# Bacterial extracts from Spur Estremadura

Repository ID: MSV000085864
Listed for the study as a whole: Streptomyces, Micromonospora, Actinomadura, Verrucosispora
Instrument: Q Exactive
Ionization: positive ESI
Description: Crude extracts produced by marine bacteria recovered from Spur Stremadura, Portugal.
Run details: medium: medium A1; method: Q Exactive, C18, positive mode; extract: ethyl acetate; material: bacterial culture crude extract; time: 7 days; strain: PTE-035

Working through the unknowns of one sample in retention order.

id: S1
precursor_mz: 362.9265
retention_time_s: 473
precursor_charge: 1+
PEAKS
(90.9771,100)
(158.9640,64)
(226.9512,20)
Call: Reads as salt cluster ion (C5H5O10Na6+).

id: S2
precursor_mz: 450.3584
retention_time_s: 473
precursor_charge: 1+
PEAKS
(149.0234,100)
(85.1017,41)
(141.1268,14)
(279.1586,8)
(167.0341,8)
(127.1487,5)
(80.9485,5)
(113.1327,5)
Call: Best ion formula, uncertain: C27H48NO4+. This scan alone may not settle the call.
Peak assignments: m/z 279.1586 C16H23O4+ | m/z 167.0341 C8H7O4+ | m/z 149.0234 C8H5O3+ | m/z 141.1268 C9H17O+ | m/z 127.1487 C9H19+ | m/z 113.1327 C8H17+ | m/z 85.1017 C6H13+

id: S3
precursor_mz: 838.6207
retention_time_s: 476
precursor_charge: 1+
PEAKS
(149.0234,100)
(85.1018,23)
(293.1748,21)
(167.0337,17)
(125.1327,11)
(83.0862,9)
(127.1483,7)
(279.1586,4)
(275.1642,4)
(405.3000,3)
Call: Fragments with one fitting formula: 127.1483 C9H19+, 125.1327 C9H17+, 85.1018 C6H13+, 83.0862 C6H11+. No confident formula. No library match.

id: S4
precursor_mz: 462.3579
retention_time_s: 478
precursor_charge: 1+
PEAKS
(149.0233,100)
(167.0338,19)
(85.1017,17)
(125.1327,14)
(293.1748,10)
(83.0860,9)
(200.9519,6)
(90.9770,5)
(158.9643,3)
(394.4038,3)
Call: Ion C28H48NO4+, likely [M+NH4]+ of C28H44O4; structure open.
Peak assignments: m/z 293.1748 C17H25O4+ | m/z 167.0338 C8H7O4+ | m/z 149.0233 C8H5O3+ | m/z 125.1327 C9H17+ | m/z 85.1017 C6H13+ | m/z 83.0860 C6H11+

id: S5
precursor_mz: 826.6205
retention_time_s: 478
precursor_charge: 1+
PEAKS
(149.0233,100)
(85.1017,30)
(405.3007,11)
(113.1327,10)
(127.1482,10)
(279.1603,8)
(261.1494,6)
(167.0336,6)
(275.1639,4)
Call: Ion C50H84NO8+, likely [2M+NH4]+ of C25H40O4; structure open. This ion alone may not settle the call.
Peak assignments: m/z 405.3007 C25H41O4+ | m/z 279.1603 C16H23O4+ | m/z 275.1639 C17H23O3+ | m/z 261.1494 C16H21O3+ | m/z 167.0336 C8H7O4+ | m/z 149.0233 C8H5O3+ | m/z 127.1482 C9H19+ | m/z 113.1327 C8H17+ | m/z 85.1017 C6H13+

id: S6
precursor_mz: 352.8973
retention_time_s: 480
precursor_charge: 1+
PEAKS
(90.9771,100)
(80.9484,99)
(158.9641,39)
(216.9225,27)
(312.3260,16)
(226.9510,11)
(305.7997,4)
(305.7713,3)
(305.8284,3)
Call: Reads as inorganic or metal-containing ion.

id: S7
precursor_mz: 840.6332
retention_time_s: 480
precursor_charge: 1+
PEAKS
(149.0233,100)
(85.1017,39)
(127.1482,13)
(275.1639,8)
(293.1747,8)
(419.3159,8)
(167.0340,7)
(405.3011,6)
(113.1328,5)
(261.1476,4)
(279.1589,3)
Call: Fragments with one fitting formula: 127.1482 C9H19+, 113.1328 C8H17+, 85.1017 C6H13+. No confident formula. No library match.

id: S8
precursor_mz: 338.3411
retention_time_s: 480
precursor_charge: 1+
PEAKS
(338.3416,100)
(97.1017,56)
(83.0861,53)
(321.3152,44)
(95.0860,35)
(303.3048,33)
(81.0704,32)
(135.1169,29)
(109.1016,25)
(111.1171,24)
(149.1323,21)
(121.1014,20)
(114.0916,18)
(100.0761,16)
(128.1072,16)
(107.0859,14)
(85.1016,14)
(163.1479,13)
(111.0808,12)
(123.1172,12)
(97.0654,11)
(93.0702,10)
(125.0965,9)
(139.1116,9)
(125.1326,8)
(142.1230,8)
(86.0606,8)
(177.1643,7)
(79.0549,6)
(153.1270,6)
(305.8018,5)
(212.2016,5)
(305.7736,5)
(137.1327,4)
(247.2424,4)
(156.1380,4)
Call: Ion C22H44NO+, likely [M+H]+ of C22H43NO; structure open. Likely class: Fatty Acyls.
Peak assignments: m/z 338.3416 precursor | m/z 321.3152 C22H41O+ (NH3 lost) | m/z 303.3048 C22H39+ (H2O + NH3 lost) | m/z 212.2016 C13H26NO+ | m/z 177.1643 C13H21+ | m/z 163.1479 C12H19+ | m/z 156.1380 C9H18NO+ | m/z 153.1270 C10H17O+ | m/z 149.1323 C11H17+ | m/z 142.1230 C8H16NO+ | m/z 139.1116 C9H15O+ | m/z 137.1327 C10H17+ | m/z 135.1169 C10H15+ | m/z 128.1072 C7H14NO+ | m/z 125.1326 C9H17+ | m/z 125.0965 C8H13O+ | m/z 123.1172 C9H15+ | m/z 121.1014 C9H13+ | m/z 114.0916 C6H12NO+ | m/z 111.1171 C8H15+ | m/z 111.0808 C7H11O+ | m/z 109.1016 C8H13+ | m/z 107.0859 C8H11+ | m/z 100.0761 C5H10NO+ | m/z 97.1017 C7H13+ | m/z 97.0654 C6H9O+ | m/z 95.0860 C7H11+ | m/z 93.0702 C7H9+ | m/z 86.0606 C4H8NO+ | m/z 85.1016 C6H13+ | m/z 83.0861 C6H11+ | m/z 81.0704 C6H9+ | m/z 79.0549 C6H7+

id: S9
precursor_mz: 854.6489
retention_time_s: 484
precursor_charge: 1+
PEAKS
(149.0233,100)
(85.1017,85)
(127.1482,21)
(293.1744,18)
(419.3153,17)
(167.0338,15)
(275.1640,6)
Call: Tentatively Diisononyl phthalate, CC(C)CCCCCCOC(=O)c1ccccc1C(=O)OCCCCCCC(C)C or a related isomer (C26H42O4, [2M+NH4]+). Likely class: Benzene and substituted derivatives. This ion alone may not settle the call.
Peak assignments: m/z 419.3153 C26H43O4+ | m/z 293.1744 C17H25O4+ | m/z 275.1640 C17H23O3+ | m/z 167.0338 C8H7O4+ | m/z 149.0233 C8H5O3+ | m/z 127.1482 C9H19+ | m/z 85.1017 C6H13+

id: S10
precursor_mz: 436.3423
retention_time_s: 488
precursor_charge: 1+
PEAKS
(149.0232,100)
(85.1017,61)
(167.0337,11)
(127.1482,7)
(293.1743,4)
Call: [M+NH4]+ of C26H42O4; probably Diisononyl phthalate, CC(C)CCCCCCOC(=O)c1ccccc1C(=O)OCCCCCCC(C)C or a near isomer. Likely class: Benzene and substituted derivatives.
Peak assignments: m/z 293.1743 C17H25O4+ | m/z 167.0337 C8H7O4+ | m/z 149.0232 C8H5O3+ | m/z 127.1482 C9H19+ | m/z 85.1017 C6H13+
Possible structures for C26H42O4 [M+NH4]+ (probability): Diisononyl phthalate, CC(C)CCCCCCOC(=O)c1ccccc1C(=O)OCCCCCCC(C)C (75%) | Bis(3,5,5-trimethylhexyl) phthalate, CC(CCOC(=O)c1ccccc1C(=O)OCCC(C)CC(C)(C)C)CC(C)(C)C (5%) | something else (20%)

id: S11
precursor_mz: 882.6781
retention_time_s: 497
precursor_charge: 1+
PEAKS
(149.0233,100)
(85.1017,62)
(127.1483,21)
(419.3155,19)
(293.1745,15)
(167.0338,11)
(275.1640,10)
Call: Best ion formula, uncertain: C54H92NO8+. This ion alone may not settle the call.
Peak assignments: m/z 419.3155 C26H43O4+ | m/z 293.1745 C17H25O4+ | m/z 275.1640 C17H23O3+ | m/z 167.0338 C8H7O4+ | m/z 149.0233 C8H5O3+ | m/z 127.1483 C9H19+ | m/z 85.1017 C6H13+

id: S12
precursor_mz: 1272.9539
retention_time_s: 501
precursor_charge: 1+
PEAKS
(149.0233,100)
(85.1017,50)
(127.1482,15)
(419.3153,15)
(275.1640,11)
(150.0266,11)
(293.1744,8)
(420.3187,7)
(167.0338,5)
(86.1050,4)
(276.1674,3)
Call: Fragments with one fitting formula: 127.1482 C9H19+, 85.1017 C6H13+. No confident formula. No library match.

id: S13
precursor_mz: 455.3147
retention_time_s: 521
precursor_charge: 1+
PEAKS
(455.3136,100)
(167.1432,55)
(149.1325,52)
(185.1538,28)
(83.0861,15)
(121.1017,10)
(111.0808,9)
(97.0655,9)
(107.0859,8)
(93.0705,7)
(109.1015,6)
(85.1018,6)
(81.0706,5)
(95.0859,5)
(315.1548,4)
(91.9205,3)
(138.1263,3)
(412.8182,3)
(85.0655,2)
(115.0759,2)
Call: Tentative formulas, best first: C29H43O4+ 0.61; C22H48O7P+ 0.23. If C29H43O4+: main product ions: 185.1538 C11H21O2+, 167.1432 C11H19O+, 149.1325 C11H17+, 121.1017 C9H13+, 115.0759 C6H11O2+, 111.0808 C7H11O+, 109.1015 C8H13+, 107.0859 C8H11+, 97.0655 C6H9O+, 95.0859 C7H11+, 93.0705 C7H9+, 85.1018 C6H13+, 85.0655 C5H9O+, 83.0861 C6H11+, 81.0706 C6H9+. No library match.

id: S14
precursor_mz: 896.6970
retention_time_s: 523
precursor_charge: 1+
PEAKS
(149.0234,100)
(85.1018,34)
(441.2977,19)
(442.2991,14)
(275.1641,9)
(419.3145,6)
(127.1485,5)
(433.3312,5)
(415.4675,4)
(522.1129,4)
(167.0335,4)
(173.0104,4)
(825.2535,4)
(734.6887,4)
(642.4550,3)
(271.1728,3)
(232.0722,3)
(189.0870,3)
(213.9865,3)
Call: Fragments with one fitting formula: 127.1485 C9H19+, 85.1018 C6H13+. No confident formula. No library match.

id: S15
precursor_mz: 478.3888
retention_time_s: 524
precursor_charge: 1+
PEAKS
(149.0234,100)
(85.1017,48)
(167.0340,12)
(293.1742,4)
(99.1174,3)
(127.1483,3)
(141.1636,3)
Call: Ion C29H52NO4+, likely [M+NH4]+ of C29H48O4; structure open. Likely class: Benzene and substituted derivatives.
Peak assignments: m/z 167.0340 C8H7O4+ | m/z 149.0234 C8H5O3+ | m/z 85.1017 C6H13+

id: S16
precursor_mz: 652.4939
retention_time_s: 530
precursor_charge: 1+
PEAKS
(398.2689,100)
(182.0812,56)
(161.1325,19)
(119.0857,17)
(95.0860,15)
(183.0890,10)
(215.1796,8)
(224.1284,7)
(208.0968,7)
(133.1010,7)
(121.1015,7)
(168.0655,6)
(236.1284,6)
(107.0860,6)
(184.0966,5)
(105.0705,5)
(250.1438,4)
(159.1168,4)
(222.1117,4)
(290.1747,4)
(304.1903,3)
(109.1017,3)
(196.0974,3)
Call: Ion C41H66NO5+, likely [M+H]+ of C41H65NO5; structure open.
Peak assignments: m/z 398.2689 C25H36NO3+ | m/z 250.1438 C14H20NO3+ | m/z 236.1284 C13H18NO3+ | m/z 224.1284 C12H18NO3+ | m/z 215.1796 C16H23+ | m/z 208.0968 C11H14NO3+ | m/z 184.0966 C9H14NO3+ | m/z 182.0812 C9H12NO3+ | m/z 168.0655 C8H10NO3+ | m/z 161.1325 C12H17+ | m/z 159.1168 C12H15+ | m/z 133.1010 C10H13+ | m/z 121.1015 C9H13+ | m/z 119.0857 C9H11+ | m/z 107.0860 C8H11+ | m/z 105.0705 C8H9+ | m/z 95.0860 C7H11+
